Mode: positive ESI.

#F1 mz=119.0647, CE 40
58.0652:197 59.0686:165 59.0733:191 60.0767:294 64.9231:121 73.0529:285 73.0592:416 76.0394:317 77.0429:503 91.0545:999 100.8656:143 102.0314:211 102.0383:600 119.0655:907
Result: Tentative composition C3H8N3O2+. The selected precursor is its M+1 isotope peak. The spectrum may be mixed. It comes off at 9.5 min.

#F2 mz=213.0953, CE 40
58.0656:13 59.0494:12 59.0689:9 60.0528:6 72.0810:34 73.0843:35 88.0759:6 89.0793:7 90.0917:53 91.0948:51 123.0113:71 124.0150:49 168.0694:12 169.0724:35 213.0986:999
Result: Small ions: 169.0724 C6H9N4O2+, 90.0917 C4H12NO+, 88.0759 C4H10NO+, 59.0494 C3H7O+, 58.0656 C3H8N+. Formula: undetermined. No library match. The spectrum may be mixed. It comes off at 9.4 min.

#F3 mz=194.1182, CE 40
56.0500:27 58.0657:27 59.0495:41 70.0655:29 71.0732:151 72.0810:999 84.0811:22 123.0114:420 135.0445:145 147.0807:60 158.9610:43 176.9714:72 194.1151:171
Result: Small ions: 72.0810 C4H10N+. Formula: undetermined. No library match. The spectrum may be mixed. It comes off at 9.4 min.

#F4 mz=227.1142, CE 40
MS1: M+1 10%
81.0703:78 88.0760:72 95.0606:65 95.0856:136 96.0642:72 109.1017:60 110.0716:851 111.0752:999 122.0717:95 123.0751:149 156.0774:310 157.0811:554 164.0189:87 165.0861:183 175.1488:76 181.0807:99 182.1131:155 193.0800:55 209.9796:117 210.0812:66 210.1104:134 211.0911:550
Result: C9H15N4O3+; most likely C9H14N4O3 as [M+H]+. No structure assigned. It comes off at 9.4 min.

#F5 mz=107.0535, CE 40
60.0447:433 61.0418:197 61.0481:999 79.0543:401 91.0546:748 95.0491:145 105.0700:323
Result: Ion formula C3H8NO3+; adduct and structure open. The selected precursor is its M+1 isotope peak. The spectrum may be mixed. It comes off at 9.4 min.

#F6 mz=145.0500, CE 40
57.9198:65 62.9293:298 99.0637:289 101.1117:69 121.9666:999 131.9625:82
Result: Tentative composition C6H9O4+. Much of the strong signal is not assigned to this ion. The spectrum may be mixed. It comes off at 9.4 min.

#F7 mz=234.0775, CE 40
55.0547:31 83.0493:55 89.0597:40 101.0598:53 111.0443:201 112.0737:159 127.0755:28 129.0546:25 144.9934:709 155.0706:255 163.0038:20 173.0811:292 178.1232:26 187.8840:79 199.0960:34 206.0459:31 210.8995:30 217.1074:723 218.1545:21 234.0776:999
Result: C7H17NNaO4S+; most likely C7H17NO4S as [M+Na]+. No structure assigned. The spectrum may be mixed. It comes off at 9.4 min.

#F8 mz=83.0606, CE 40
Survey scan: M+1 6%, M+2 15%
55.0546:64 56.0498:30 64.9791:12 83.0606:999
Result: C4H7N2+; most likely C4H6N2 as [M+H]+. No structure assigned. It comes off at 9.4 min.

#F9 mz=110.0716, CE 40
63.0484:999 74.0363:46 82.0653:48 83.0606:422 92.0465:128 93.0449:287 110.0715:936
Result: Ion formula C5H8N3+; adduct and structure open. May be an in-source fragment. The spectrum may be mixed. It comes off at 9.4 min.

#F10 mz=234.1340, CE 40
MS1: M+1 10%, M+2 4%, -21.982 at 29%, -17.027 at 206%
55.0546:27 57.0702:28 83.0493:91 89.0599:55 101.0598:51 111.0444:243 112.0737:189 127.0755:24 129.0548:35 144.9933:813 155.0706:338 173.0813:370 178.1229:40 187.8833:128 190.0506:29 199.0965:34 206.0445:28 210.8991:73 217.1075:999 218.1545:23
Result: Likely Lactone G (AA-DEG), O=C1CCCCC(=O)OCCOCCO1 or a close isomer (C10H16O5, [M+NH4]+). It comes off at 9.4 min.
Chance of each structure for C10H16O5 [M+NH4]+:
Lactone G (AA-DEG), O=C1CCCCC(=O)OCCOCCO1 (39%)
9,10-dimethyl-1,4,7-trioxacycloundecane-8,11-dione, CC1C(=O)OCCOCCOC(=O)C1C (3%)
other (58%)
Fragment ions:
83.0493 C5H7O+ (loss of C5H13NO4)
89.0599 C4H9O2+ (loss of C6H11NO3)
101.0598 C5H9O2+ (loss of C5H11NO3)
111.0444 C6H7O2+ (loss of C4H13NO3)
155.0706 C8H11O3+ (loss of C2H9NO2)
173.0813 C8H13O4+ (loss of C2H7NO)
217.1075 C10H17O5+ (loss of NH3)

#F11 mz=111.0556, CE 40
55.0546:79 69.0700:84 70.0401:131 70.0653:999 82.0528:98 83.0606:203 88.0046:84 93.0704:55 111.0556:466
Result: C5H7N2O+; most likely C5H6N2O as [M+H]+. No structure assigned. The spectrum may be mixed. It comes off at 9.4 min.

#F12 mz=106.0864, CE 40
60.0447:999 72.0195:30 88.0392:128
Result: C4H12NO2+; most likely C4H11NO2 as [M+H]+. No structure assigned. The spectrum may be mixed. It comes off at 9.5 min.
Fragment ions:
60.0447 C2H6NO+ (loss of C2H6O)

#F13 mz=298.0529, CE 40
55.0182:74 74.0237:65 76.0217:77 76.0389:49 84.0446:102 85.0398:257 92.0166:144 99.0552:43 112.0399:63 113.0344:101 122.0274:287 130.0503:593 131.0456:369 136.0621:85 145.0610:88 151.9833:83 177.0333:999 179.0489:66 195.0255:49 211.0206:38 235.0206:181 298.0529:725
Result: [M+H]+ of C8H15N3O5S2; a weak lead is Cystinylglycine, NC(CSSCC(N)C(=O)NCC(=O)O)C(=O)O or something close to it. Class: Carboxylic acids and derivatives. It comes off at 9.4 min.
Chance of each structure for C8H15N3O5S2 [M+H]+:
Cystinylglycine, NC(CSSCC(N)C(=O)NCC(=O)O)C(=O)O (55%)
NCC(=O)NC(CSSCC(N)C(=O)O)C(=O)O (4%)
other (41%)
Fragment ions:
55.0182 C3H3O+
74.0237 C2H4NO2+
76.0217 C2H6NS+
76.0389 C2H6NO2+
84.0446 C4H6NO+
85.0398 C3H5N2O+
92.0166 C2H6NOS+
99.0552 C4H7N2O+ (loss of C4H9NO4S2)
112.0399 C5H6NO2+ (loss of C3H10N2O3S2)
113.0344 C4H5N2O2+ (loss of C4H11NO3S2)
122.0274 C3H8NO2S+ (loss of C5H8N2O3S)
130.0503 C5H8NO3+ (loss of C3H8N2O2S2)
131.0456 C4H7N2O3+ (loss of C4H9NO2S2)
145.0610 C5H9N2O3+ (loss of C3H7NO2S2)
151.9833 C3H6NO2S2+ (loss of C5H10N2O3)
177.0333 C5H9N2O3S+ (loss of C3H7NO2S)
179.0489 C5H11N2O3S+ (loss of C3H5NO2S)
195.0255 C5H11N2O2S2+ (loss of C3H5NO3)
235.0206 C7H11N2O3S2+ (loss of CH5NO2)
298.0529 C8H16N3O5S2+ precursor

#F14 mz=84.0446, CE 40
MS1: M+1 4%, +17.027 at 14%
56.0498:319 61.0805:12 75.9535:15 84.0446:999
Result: C4H6NO+; most likely C4H5NO as [M+H]+. No structure assigned. It comes off at 9.5 min.
Chance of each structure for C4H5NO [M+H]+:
3-methylideneazetidin-2-one, C=C1CNC1=O (6%)
allyl isocyanate, C=CCN=C=O (3%)
3-ethenylaziridin-2-one, C=CC1NC1=O (3%)
other (88%)
Fragment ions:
56.0498 C3H6N+ (loss of CO)
84.0446 C4H6NO+ precursor

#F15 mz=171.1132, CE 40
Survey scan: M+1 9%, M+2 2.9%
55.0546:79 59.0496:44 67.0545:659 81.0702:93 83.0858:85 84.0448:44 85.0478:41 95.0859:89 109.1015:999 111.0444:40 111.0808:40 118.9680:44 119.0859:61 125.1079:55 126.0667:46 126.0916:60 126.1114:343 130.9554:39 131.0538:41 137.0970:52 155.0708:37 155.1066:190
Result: Ion formula C8H15N2O2+; adduct and structure open. It comes off at 9.4 min.

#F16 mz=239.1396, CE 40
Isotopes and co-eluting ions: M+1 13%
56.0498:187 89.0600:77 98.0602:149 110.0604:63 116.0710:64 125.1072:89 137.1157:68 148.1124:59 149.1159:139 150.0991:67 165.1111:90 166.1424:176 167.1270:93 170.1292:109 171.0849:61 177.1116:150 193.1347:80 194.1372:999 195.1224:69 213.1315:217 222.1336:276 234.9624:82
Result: Tentative composition C12H19N2O3+. The call may need more than this one scan. Much of the strong signal is not assigned to this ion. It comes off at 9.4 min.

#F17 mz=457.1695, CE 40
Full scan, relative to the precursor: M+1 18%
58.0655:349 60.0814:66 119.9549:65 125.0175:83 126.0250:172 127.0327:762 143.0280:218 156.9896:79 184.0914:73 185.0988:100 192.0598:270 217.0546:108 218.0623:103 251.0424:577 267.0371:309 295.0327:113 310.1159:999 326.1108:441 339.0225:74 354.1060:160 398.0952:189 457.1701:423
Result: Losses from the precursor: C3H9N to 398.0952. Small ions: 60.0814 C3H10N+, 58.0655 C3H8N+. Formula: undetermined. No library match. It comes off at 9.4 min.

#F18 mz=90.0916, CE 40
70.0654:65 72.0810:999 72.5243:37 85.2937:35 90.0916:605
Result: Ion formula C4H12NO+; adduct and structure open. Class: Organonitrogen compounds. May be an in-source fragment. The spectrum may be mixed. It comes off at 9.5 min.
Fragment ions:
72.0810 C4H10N+ (loss of H2O)
90.0916 C4H12NO+ precursor

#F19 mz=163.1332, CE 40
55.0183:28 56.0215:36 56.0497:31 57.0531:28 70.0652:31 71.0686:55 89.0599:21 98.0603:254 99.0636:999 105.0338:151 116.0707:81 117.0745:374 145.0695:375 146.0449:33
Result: Tentative composition C8H19O3+. Much of the strong signal is not assigned to this ion. The spectrum may be mixed. It comes off at 9.4 min.

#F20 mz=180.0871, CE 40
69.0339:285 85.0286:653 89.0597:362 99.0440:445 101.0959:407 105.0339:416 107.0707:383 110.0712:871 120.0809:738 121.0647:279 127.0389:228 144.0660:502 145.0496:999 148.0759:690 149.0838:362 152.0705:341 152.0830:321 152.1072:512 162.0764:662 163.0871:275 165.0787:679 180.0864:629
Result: Tentative composition C6H14NO5+. The spectrum may be mixed. It comes off at 9.4 min.

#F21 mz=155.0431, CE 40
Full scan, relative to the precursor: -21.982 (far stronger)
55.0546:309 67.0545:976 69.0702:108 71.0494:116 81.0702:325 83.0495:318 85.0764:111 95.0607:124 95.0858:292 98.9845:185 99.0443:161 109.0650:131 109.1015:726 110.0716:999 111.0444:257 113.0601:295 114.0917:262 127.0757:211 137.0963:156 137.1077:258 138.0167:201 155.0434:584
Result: Ion formula C4H8N2NaO3+; adduct and structure open. This ion alone may not settle the call. Much of the strong signal is not assigned to this ion. It comes off at 9.4 min.

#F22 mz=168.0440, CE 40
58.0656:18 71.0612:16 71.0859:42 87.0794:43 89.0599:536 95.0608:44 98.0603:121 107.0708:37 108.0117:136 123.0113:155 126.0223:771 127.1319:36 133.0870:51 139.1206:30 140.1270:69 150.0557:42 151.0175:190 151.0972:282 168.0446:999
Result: [M+H]+ of C3H9N3O3S; a weak lead is 2-carbamimidamidoethanesulfonic acid, N=C(N)NCCS(=O)(=O)O or something close to it. The spectrum may be mixed. It comes off at 9.4 min.
Chance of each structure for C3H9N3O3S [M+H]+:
2-carbamimidamidoethanesulfonic acid, N=C(N)NCCS(=O)(=O)O (12%)
other (88%)
Fragment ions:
108.0117 C2H6NO2S+ (loss of CH4N2O)
126.0223 C2H8NO3S+ (loss of CH2N2)
151.0175 C3H7N2O3S+ (loss of NH3)
168.0446 C3H10N3O3S+ precursor

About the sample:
Mass spectrometer: Thermo Q Exactive HF-X Orbitrap
Method: positive ion data-dependent MS/MS
Run type: pooled QC
This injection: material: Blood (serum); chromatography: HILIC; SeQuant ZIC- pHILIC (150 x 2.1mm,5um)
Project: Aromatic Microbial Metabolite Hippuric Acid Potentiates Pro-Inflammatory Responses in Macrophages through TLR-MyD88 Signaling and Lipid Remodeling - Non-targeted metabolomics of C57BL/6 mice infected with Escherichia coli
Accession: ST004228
